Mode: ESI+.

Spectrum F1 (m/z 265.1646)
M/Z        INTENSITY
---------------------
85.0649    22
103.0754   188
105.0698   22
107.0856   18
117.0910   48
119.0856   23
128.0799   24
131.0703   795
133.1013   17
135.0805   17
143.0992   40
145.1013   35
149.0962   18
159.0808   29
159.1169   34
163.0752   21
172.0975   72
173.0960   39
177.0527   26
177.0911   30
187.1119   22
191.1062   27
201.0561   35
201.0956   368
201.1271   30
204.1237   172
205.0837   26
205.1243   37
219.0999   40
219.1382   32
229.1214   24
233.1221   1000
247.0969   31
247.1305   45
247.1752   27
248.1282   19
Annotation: Composition C12H25O6+; not identified further. This scan alone may not settle the call. Much of the strong signal is not assigned to this ion. Eluted at 4.7 min.

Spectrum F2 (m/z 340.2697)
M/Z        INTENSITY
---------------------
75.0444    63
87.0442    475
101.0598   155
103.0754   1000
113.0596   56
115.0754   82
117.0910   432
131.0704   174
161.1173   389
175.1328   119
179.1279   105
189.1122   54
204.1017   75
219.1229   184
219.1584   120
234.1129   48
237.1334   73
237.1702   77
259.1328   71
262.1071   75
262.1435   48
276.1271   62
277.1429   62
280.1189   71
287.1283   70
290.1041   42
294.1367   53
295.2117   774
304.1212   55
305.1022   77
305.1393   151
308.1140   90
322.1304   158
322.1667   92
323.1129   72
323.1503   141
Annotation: Mass differences fit C2H7N to 295.2117. Ion formula probably C16H38NO6+. Confidence 0.53. Eluted at 4.8 min.

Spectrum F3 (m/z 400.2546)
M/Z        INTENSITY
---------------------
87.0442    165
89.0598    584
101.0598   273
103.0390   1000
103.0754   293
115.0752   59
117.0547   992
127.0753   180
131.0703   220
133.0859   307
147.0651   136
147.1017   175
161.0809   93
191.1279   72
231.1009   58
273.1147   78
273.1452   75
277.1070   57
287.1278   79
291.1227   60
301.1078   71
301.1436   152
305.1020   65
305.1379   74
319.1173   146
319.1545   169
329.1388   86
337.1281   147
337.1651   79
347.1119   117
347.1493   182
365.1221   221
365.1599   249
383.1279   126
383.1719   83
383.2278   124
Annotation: Mass differences fit NH3 to 383.2278. Ion formula probably C17H38NO9+. Confidence 0.56. Eluted at 4.9 min.

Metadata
Source given for the study: environmental samples
Mass spectrometer: Q Exactive
Study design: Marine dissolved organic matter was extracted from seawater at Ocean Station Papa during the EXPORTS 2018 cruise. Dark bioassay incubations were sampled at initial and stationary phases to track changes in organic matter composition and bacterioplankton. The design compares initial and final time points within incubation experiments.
Setting: dark incubation experiment
Material: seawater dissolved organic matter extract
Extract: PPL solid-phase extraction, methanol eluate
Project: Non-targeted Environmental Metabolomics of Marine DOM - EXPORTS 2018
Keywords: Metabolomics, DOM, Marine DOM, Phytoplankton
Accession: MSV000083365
